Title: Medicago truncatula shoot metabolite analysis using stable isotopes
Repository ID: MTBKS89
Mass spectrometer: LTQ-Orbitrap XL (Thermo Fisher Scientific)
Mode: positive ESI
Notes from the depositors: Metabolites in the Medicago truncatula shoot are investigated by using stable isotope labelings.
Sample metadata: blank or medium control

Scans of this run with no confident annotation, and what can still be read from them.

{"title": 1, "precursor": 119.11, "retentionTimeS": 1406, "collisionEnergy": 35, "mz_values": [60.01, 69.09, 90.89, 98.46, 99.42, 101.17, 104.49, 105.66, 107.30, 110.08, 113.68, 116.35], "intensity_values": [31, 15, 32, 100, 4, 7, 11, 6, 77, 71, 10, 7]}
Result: Tentative composition C6H15O2+. The call may need more than this one scan.

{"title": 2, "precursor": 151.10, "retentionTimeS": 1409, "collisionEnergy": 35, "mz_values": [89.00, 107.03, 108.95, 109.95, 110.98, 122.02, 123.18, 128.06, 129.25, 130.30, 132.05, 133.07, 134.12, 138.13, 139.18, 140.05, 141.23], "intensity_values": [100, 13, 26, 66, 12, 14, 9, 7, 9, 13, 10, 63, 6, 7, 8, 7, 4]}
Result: Tentative composition C6H15O4+. The call may need more than this one scan.

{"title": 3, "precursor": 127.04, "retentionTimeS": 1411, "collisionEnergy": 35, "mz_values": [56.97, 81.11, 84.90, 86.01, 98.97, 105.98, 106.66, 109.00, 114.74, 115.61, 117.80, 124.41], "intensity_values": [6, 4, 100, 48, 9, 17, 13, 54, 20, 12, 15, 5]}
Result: Tentative composition C6H7O3+. The call may need more than this one scan.

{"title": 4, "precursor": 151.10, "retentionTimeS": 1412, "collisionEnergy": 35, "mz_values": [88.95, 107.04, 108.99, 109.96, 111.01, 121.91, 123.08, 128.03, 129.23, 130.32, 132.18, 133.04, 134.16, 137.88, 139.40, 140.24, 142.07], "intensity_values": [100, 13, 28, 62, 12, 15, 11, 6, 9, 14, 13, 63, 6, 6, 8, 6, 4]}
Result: Tentative composition C6H15O4+. The call may need more than this one scan.

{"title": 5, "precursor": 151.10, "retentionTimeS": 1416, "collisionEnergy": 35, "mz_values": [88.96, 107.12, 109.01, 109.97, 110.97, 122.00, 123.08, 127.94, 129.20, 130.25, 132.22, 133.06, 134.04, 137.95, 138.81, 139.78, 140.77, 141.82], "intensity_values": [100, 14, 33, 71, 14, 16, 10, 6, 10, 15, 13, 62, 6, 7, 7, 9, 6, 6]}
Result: Tentative composition C6H15O4+. The call may need more than this one scan.

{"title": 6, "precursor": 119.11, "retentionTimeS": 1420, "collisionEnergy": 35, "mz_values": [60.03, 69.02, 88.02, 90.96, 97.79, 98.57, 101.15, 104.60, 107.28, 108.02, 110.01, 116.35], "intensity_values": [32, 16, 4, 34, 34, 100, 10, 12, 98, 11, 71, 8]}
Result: Tentative composition C6H15O2+. The call may need more than this one scan.

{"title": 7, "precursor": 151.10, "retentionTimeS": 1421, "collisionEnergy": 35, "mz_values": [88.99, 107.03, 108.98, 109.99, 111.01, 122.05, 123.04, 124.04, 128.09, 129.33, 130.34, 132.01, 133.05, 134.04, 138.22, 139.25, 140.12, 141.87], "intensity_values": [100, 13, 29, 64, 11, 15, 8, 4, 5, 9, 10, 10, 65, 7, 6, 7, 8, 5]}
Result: Tentative composition C6H15O4+. The call may need more than this one scan.

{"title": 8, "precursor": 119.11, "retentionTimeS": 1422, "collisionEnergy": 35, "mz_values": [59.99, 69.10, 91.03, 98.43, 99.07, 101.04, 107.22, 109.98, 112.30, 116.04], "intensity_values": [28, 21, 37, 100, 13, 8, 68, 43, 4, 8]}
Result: Tentative composition C6H15O2+. The call may need more than this one scan.

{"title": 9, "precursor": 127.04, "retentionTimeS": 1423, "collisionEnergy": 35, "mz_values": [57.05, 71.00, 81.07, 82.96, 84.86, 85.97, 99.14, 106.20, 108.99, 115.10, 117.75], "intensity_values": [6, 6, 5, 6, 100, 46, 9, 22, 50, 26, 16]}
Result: Tentative composition C6H7O3+. The call may need more than this one scan.

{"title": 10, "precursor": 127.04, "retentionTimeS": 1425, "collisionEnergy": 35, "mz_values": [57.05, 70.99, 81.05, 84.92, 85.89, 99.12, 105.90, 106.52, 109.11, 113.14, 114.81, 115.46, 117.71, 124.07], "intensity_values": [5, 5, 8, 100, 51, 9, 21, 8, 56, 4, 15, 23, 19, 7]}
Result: Tentative composition C6H7O3+. The call may need more than this one scan.

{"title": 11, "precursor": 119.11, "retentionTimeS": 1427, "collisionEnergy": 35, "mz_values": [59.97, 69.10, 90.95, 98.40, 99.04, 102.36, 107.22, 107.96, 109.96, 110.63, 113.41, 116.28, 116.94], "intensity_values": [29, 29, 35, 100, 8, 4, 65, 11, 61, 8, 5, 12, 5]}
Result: Tentative composition C6H15O2+. The call may need more than this one scan.

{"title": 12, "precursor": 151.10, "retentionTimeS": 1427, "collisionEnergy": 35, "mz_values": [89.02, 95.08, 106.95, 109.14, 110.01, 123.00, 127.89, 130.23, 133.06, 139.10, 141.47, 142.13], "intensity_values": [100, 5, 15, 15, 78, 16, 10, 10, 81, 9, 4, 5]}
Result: Tentative composition C6H15O4+. The call may need more than this one scan.

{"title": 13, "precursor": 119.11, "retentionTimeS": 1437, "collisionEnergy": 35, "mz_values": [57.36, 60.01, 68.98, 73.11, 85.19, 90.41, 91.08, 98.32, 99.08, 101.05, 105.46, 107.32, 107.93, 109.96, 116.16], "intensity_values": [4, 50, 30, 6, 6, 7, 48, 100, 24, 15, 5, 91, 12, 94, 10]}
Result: Tentative composition C6H15O2+. The call may need more than this one scan.

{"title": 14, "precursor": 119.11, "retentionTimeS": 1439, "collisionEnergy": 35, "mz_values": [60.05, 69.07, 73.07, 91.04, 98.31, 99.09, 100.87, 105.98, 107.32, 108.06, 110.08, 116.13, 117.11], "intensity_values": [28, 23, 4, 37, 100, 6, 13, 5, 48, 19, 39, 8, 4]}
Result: Tentative composition C6H15O2+. The call may need more than this one scan.

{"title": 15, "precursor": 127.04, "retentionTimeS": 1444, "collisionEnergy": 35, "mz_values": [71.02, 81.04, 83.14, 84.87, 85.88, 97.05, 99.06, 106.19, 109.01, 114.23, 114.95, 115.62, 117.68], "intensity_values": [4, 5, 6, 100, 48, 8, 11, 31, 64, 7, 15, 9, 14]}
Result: Tentative composition C6H7O3+. The call may need more than this one scan.

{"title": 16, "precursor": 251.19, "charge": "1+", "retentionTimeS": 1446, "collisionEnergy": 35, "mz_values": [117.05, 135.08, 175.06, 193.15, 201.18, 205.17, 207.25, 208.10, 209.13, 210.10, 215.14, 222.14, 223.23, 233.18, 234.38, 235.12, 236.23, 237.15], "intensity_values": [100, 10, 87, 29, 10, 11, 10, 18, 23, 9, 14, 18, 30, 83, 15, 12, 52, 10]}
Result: Tentative composition C12H27O5+. The call may need more than this one scan.

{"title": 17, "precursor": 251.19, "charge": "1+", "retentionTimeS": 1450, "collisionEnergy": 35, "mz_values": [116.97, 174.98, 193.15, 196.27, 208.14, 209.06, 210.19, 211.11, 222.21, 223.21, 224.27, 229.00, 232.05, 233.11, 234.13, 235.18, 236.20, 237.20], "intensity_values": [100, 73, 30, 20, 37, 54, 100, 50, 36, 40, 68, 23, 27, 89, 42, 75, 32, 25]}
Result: Tentative composition C12H27O5+. The call may need more than this one scan.

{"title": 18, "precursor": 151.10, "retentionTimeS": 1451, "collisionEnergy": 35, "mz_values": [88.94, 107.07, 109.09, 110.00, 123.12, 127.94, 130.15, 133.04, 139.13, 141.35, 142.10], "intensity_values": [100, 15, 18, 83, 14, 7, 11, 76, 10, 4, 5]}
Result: Tentative composition C6H15O4+. The call may need more than this one scan.

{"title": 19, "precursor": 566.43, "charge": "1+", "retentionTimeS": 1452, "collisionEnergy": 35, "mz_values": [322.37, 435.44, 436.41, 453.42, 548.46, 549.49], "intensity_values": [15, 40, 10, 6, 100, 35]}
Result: Tentative composition C30H56N5O5+. The call may need more than this one scan.

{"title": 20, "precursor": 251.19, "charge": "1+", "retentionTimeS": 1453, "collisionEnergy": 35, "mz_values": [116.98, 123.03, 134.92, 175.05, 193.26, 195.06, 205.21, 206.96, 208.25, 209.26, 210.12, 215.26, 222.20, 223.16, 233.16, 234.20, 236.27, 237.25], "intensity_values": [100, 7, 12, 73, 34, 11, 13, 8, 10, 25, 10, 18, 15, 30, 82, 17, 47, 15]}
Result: Tentative composition C12H27O5+. The call may need more than this one scan.

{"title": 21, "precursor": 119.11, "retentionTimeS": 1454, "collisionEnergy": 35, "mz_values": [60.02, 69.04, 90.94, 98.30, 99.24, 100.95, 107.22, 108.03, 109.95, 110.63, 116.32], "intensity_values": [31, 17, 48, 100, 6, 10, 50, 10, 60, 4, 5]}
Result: Tentative composition C6H15O2+. The call may need more than this one scan.

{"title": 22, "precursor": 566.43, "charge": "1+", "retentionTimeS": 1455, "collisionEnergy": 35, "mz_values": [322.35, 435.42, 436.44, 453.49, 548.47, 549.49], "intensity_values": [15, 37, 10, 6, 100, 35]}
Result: Tentative composition C30H56N5O5+. The call may need more than this one scan.

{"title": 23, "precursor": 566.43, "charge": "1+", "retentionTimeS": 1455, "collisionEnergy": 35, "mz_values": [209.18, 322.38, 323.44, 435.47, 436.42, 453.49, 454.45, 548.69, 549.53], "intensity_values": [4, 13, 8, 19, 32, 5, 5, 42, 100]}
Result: Tentative composition C30H56N5O5+. The call may need more than this one scan.

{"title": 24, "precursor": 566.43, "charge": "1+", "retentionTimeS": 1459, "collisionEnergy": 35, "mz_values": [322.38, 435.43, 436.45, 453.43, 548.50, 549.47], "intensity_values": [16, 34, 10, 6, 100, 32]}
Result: Tentative composition C30H56N5O5+. The call may need more than this one scan.

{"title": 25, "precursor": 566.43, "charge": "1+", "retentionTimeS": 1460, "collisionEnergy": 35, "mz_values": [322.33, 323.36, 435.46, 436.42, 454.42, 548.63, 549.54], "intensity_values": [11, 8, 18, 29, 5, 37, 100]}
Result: Tentative composition C30H56N5O5+. The call may need more than this one scan.
